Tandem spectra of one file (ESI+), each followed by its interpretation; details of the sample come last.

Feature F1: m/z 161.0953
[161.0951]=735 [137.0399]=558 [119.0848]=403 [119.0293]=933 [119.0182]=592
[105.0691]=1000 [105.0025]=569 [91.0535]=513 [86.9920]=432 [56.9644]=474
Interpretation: Ion formula C11H13O+; adduct and structure open. Much of the strong signal is not assigned to this ion. Eluted at 688 s.

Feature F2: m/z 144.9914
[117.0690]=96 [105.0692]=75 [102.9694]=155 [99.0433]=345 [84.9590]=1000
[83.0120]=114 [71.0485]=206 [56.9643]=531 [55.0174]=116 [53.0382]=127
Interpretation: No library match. No formula scored well. Small ions: 83.0120 C4H3O2+. Eluted at 685 s.

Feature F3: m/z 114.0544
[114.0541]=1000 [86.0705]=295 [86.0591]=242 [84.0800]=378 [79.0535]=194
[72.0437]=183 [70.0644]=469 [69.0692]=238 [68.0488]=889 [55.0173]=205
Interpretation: C5H8NO2+; most likely C5H7NO2 as [M+H]+. No structure assigned. Confidence 0.87. Eluted at 685 s.
Assigned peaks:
55.0173: C3H3O+ loss of C2H5NO
68.0488: C4H6N+ loss of CH2O2
70.0644: C4H8N+ loss of CO2
72.0437: C3H6NO+ loss of C2H2O
86.0591: C4H8NO+ loss of CO
114.0541: C5H8NO2+ (precursor)

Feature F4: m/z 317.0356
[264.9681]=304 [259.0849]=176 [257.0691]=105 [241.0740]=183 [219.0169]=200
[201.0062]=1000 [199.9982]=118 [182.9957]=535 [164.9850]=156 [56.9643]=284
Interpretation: Likely calcium adduct ion: CaC11H17O6S+. Confidence 0.57. Eluted at 684 s.

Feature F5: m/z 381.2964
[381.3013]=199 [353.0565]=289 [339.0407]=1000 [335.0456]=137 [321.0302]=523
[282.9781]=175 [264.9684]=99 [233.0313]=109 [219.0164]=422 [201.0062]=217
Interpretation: Ion formula C21H42NaO4+; adduct and structure open. Another ion of the same compound would help confirm this. Much of the strong signal is not assigned to this ion. Eluted at 684 s.

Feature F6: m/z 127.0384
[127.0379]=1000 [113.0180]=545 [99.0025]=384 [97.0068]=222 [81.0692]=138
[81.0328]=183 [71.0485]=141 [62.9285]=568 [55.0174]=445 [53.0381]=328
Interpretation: Best ion formula, uncertain: C6H7O3+. Eluted at 683 s.

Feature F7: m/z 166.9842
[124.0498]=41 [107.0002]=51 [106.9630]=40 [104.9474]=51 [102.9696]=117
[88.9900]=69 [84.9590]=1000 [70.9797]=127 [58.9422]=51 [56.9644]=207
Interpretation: Reads as inorganic or metal-containing ion. Confidence 0.80. Eluted at 680 s.

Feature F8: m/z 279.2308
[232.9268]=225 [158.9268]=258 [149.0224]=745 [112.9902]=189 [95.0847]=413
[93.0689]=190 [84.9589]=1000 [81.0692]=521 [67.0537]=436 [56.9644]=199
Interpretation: Best ion formula, uncertain: C18H31O2+. Much of the strong signal is not assigned to this ion. Eluted at 682 s.

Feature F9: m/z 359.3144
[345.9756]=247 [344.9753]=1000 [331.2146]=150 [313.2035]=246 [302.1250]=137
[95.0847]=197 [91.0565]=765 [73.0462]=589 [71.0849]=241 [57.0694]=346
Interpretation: Ion formula C21H43O4+; adduct and structure open. Much of the strong signal is not assigned to this ion. Eluted at 685 s.

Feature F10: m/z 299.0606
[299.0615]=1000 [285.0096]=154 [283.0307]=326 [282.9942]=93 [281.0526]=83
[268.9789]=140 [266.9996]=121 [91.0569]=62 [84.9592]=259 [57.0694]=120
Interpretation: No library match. No formula scored well. Small ions: 57.0694 C4H9+. Eluted at 686 s.

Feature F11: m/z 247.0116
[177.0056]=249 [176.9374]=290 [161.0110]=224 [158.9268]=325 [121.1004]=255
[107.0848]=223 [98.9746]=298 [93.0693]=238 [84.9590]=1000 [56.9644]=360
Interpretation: Likely calcium adduct ion: CaC7H11O7+. Confidence 0.58. Eluted at 681 s.

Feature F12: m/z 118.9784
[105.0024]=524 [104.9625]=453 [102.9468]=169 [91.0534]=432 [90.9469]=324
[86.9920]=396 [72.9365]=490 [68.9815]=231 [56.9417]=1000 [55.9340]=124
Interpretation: Likely iron adduct ion: FeC2H7O2+. Confidence 0.97. Eluted at 686 s.

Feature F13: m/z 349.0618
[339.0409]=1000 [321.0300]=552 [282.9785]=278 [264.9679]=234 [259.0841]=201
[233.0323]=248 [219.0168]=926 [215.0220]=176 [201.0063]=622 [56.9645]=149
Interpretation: Reads as metal adduct ion. Confidence 0.59. Eluted at 683 s.

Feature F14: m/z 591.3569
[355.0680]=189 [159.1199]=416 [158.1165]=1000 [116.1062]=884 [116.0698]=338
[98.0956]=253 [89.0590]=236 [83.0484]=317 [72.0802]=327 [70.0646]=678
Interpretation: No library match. No formula scored well. Small ions: 158.1165 C8H16NO2+, 116.1062 C6H14NO+, 116.0698 C5H10NO2+, 98.0956 C6H12N+, 89.0590 C4H9O2+, 83.0484 C5H7O+, 72.0802 C4H10N+, 70.0646 C4H8N+. Eluted at 688 s.

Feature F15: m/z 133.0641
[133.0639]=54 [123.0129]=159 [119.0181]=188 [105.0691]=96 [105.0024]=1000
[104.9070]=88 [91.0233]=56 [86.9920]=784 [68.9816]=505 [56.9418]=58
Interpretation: Ion formula C9H9O+; adduct and structure open. Possibly formed in the source. Much of the strong signal is not assigned to this ion. Eluted at 685 s.

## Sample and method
Sample origin: Homo sapiens
MS platform: Orbitrap Fusion Lumos
Sample metadata: extract: cold ethanol protein precipitation; material: plasma (NIST RM 8231 suite); group: suite 3 material B; method: C18 HSS T3, positive mode
Data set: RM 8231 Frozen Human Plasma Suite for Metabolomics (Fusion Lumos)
